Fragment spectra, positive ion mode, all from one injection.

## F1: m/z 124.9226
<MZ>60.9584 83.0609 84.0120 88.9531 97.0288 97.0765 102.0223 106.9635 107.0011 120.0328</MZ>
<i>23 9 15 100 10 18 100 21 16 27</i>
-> No confident formula. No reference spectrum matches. RT 2.0 min.

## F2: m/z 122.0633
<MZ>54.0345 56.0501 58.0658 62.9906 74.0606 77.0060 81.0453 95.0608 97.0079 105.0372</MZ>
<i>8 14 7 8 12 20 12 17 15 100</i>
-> Losses from the precursor: NH3 to 105.0372, C2H7N to 77.0060, CH4S to 74.0606. Ranked ion formulas (unconfirmed): C4H12NOS+ (48% of fragment height). The first would be C4H11NOS as [M+H]+. If C4H12NOS+: main product ions: 105.0372 C4H9OS+, 77.0060 C2H5OS+, 74.0606 C3H8NO+, 62.9906 CH3OS+, 58.0658 C3H8N+, 56.0501 C3H6N+, 54.0345 C3H4N+. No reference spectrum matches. RT 2.2 min.

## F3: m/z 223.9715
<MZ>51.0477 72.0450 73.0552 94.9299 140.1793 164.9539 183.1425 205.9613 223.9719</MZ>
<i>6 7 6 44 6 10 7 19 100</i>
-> Reads as inorganic or metal-containing ion. This scan alone may not settle the call. (p = 0.78). RT 2.3 min.

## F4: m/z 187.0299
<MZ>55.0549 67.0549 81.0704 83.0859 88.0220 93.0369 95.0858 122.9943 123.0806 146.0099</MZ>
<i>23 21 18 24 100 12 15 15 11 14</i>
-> No confident formula. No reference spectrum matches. RT 2.3 min.

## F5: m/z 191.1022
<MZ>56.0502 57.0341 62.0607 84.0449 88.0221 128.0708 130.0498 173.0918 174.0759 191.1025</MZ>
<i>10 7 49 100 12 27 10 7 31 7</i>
<label>"C3H6N+" "C3H5O+" "C2H8NO+" "C4H6NO+" "" "C6H10NO2+ (loss of CH5NO2)" "C5H8NO3+ (loss of C2H7NO)" "C7H13N2O3+ (loss of H2O)" "C7H12NO4+ (loss of NH3)" "C7H15N2O4+ (precursor)"</label>
-> [M+H]+ of C7H14N2O4; best candidate, uncertain: n5-(2-hydroxyethyl)-l-glutamine, NC(CCC(=O)NCCO)C(=O)O. (p = 0.53). RT 2.4 min.
Possible structures for C7H14N2O4 [M+H]+ (probability): n5-(2-hydroxyethyl)-l-glutamine, NC(CCC(=O)NCCO)C(=O)O, p=53% | 2-amino-5-(2-aminoethoxy)-5-oxopentanoic acid, NCCOC(=O)CCC(N)C(=O)O, p=4% | something else, p=43%

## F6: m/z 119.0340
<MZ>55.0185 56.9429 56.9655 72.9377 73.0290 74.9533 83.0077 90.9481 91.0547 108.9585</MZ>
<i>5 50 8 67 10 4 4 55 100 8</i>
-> Ion C4H7O4+, likely [M+H]+ of C4H6O4; structure open. Much of the strong signal is not assigned to this ion. RT 3.9 min.

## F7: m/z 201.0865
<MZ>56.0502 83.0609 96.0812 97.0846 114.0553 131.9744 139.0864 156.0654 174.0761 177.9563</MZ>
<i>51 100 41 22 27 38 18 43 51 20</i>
<label>"C3H6N+" "C4H7N2+" "C6H10N+" "" "C5H8NO2+ (loss of C3H5NO2)" "" "C7H11N2O+ (loss of CH2O3)" "C7H10NO3+ (loss of CH3NO)" "C7H12NO4+ (loss of HCN)" ""</label>
-> Ion C8H13N2O4+, likely [M+H]+ of C8H12N2O4; structure open. (p = 0.83). RT 4.8 min.
Possible structures for C8H12N2O4 [M+H]+ (probability): CC1C2C(CCN2C(=O)O)N1C(=O)O, p=6% | 1,4-dihydroxy-4a,5,6,7,8,8a-hexahydroquinoxaline-2,3-dione, O=C1C(=O)N(O)C2CCCCC2N1O, p=5% | something else, p=89%

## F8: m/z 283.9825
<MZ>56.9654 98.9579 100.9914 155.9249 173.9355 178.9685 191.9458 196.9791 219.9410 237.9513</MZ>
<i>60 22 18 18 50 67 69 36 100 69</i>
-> Reads as inorganic or metal-containing ion. (p = 0.65). RT 6.0 min.

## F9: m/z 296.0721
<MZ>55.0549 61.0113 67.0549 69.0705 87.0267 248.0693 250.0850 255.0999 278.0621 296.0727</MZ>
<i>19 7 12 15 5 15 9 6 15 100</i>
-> Losses from the precursor: H2O to 278.0621, CH4S to 248.0693. Fragments with one fitting formula: 69.0705 C5H9+, 67.0549 C5H7+, 55.0549 C4H7+. Ranked ion formulas (unconfirmed): C10H19NO5PS+ (78% of fragment height). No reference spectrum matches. RT 6.4 min.

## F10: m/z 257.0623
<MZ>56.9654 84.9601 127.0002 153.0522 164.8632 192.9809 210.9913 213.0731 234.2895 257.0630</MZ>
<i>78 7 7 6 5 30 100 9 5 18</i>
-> Probably not a sample metabolite as such: calcium adduct ion, CaC9H17N2O2S+. (p = 0.64). RT 6.4 min.

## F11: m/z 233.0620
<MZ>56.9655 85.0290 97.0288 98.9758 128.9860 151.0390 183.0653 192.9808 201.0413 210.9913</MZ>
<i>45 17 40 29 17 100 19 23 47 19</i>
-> Fragments with one fitting formula: 97.0288 C5H5O2+. No confident formula. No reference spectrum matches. RT 7.1 min.

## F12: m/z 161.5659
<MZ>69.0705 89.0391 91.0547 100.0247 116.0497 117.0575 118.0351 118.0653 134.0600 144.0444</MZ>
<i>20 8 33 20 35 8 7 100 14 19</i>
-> No confident formula. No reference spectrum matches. RT 7.3 min.

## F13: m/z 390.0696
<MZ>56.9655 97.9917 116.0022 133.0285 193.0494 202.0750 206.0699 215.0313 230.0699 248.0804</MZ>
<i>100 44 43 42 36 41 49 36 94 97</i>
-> Probably not a sample metabolite as such: calcium adduct ion, CaC14H19N2O7Na+. (p = 0.66). RT 7.3 min.

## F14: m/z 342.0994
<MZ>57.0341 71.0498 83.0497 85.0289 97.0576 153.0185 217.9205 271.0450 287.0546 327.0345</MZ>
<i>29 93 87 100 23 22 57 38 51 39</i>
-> Fragments with one fitting formula: 85.0289 C4H5O2+, 83.0497 C5H7O+, 71.0498 C4H7O+, 57.0341 C3H5O+. Ranked ion formulas (unconfirmed): C15H20NO6S+ (42% of fragment height). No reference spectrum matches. RT 7.4 min.

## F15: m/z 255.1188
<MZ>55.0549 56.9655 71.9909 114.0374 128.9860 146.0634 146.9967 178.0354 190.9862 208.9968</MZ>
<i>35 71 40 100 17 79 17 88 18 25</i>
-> Fragments with one fitting formula: 55.0549 C4H7+. No confident formula. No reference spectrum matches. RT 7.4 min.

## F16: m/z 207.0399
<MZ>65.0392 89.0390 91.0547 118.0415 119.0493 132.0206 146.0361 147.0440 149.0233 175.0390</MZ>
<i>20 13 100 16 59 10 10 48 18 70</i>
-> Fragments with one fitting formula: 65.0392 C5H5+. No confident formula. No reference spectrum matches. RT 8.1 min.

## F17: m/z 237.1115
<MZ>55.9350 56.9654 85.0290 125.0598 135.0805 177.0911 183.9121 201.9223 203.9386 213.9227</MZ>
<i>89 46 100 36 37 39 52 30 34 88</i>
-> Tentative composition C13H17O4+. Another ion of the same compound would help confirm this. RT 8.2 min.

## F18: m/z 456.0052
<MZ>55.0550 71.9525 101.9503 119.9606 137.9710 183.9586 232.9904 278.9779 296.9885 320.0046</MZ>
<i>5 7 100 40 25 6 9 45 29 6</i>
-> Reads as inorganic or metal-containing ion. (p = 0.80). RT 8.5 min.

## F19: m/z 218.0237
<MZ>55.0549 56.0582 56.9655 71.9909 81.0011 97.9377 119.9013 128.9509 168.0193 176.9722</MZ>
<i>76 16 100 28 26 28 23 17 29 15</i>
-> Fragments with one fitting formula: 55.0549 C4H7+. No confident formula. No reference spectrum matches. RT 8.5 min.

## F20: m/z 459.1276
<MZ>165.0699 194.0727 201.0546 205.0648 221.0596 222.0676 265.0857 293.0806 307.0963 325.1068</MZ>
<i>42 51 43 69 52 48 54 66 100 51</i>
<label>"C13H9+" "C14H10O+•" "C12H9O3+" "C15H9O+" "C15H9O2+" "C15H10O2+•" "" "" "" ""</label>
-> Ion C23H23O10+, likely [M+H]+ of C23H22O10; structure open. (p = 0.99). RT 9.0 min.

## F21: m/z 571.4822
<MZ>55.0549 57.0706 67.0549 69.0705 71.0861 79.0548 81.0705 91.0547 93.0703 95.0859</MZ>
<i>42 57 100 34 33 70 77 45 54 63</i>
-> Fragments with one fitting formula: 95.0859 C7H11+, 93.0703 C7H9+, 91.0547 C7H7+, 81.0705 C6H9+, 79.0548 C6H7+, 71.0861 C5H11+, 69.0705 C5H9+, 67.0549 C5H7+, 57.0706 C4H9+, 55.0549 C4H7+. No confident formula. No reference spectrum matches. RT 9.4 min.

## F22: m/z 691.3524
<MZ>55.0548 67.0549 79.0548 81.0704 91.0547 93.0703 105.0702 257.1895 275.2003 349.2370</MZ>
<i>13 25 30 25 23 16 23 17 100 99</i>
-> Ion C33H55O15+, likely [M+H]+ of C33H54O15; structure open. RT 9.9 min.

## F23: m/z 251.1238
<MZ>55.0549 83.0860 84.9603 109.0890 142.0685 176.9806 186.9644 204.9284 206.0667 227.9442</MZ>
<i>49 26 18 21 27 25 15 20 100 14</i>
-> Losses from the precursor: C2H7N to 206.0667. Fragments with one fitting formula: 55.0549 C4H7+. Ranked ion formulas (unconfirmed): C10H23N2OS2+ (67% of fragment height). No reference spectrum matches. RT 10.1 min.

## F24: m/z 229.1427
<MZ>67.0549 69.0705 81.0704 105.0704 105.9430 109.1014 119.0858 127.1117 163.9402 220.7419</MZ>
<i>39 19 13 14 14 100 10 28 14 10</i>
<label>"C5H7+" "C5H9+" "C6H9+" "C8H9+" "" "C8H13+" "C9H11+" "C8H15O+" "" ""</label>
-> Ion C12H21O4+, likely [M+H]+ of C12H20O4; structure open. Likely class: Keto acids and derivatives. (p = 0.90). RT 10.6 min.

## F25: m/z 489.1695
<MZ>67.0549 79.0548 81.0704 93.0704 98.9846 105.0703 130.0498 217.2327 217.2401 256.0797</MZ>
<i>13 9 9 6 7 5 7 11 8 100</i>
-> Fragments with one fitting formula: 130.0498 C5H8NO3+, 105.0703 C8H9+, 93.0704 C7H9+, 81.0704 C6H9+, 79.0548 C6H7+, 67.0549 C5H7+. No confident formula. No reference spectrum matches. RT 11.8 min.

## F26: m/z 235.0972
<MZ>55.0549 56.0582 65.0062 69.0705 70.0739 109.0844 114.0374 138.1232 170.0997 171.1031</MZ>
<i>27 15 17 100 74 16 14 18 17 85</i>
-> Fragments with one fitting formula: 69.0705 C5H9+, 55.0549 C4H7+. No confident formula. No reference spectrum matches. RT 11.8 min.

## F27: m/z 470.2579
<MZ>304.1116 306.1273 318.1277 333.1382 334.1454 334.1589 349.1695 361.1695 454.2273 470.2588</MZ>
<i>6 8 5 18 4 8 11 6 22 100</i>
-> Tentative composition C33H32N3+. RT 12.5 min.

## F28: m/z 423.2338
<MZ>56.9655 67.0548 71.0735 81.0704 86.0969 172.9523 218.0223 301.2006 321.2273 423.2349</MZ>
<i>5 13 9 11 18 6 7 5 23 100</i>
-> Fragments with one fitting formula: 86.0969 C5H12N+, 81.0704 C6H9+, 67.0548 C5H7+. No confident formula. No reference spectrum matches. RT 12.8 min.

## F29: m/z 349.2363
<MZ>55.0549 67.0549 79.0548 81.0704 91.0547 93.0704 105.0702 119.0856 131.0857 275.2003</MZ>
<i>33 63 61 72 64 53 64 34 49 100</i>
<label>"C4H7+" "C5H7+" "C6H7+" "C6H9+" "C7H7+" "C7H9+" "C8H9+" "C9H11+" "C10H11+" ""</label>
-> Composition C21H33O4+; not identified further. (p = 1.00). RT 12.8 min.
Possible structures for C21H34O5 [M+H-H2O]+ (probability): CCC=CCC1C(=O)C=CC1CCCCCCCC(=O)OCC(O)CO, p=21% | something else, p=79%

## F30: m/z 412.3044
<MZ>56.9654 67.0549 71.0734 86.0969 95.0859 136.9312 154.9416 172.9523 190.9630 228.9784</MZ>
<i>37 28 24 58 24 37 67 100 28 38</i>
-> Tentative composition C23H42NO5+. Much of the strong signal is not assigned to this ion. RT 12.8 min.

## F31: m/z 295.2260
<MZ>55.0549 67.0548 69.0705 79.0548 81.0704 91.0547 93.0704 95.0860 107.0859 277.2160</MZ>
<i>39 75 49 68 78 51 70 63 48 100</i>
<label>"C4H7+" "C5H7+" "C5H9+" "C6H7+" "C6H9+" "C7H7+" "C7H9+" "C7H11+" "C8H11+" ""</label>
-> Composition C18H31O3+; not identified further. (p = 1.00). RT 14.5 min.

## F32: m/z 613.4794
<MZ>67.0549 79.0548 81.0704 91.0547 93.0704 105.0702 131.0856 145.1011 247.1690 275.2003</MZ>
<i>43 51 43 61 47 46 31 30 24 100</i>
<label>"C5H7+" "C6H7+" "C6H9+" "C7H7+" "C7H9+" "C8H9+" "C10H11+" "C11H13+" "" ""</label>
-> Tentative composition C39H65O5+. (p = 0.85). RT 15.1 min.

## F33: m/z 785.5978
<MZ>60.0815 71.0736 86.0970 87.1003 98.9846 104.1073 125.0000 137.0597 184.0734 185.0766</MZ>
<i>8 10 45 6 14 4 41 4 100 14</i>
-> Fragments with one fitting formula: 86.0970 C5H12N+, 60.0815 C3H10N+. No confident formula. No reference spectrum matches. RT 15.6 min.

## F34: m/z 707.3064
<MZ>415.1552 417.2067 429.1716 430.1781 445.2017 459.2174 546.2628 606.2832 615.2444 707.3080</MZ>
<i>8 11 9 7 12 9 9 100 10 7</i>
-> Ranked ion formulas (unconfirmed): C39H47O12+ (92% of fragment height). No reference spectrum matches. RT 15.9 min.

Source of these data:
Organism: Arabidopsis thaliana
Acquired on: Q Exactive
Study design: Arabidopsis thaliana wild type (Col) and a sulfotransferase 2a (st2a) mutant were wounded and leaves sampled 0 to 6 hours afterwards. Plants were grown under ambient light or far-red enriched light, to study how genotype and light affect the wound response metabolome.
Extract: methanol-water (1:1)
Setting: ambient light
Time: 6 h after wounding
Genotype: sulfotransferase 2a mutant
Method: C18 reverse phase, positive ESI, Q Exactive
Treatment: wounding
Material: leaves
Study: Athaliana WT mutant 0-6h positive mode
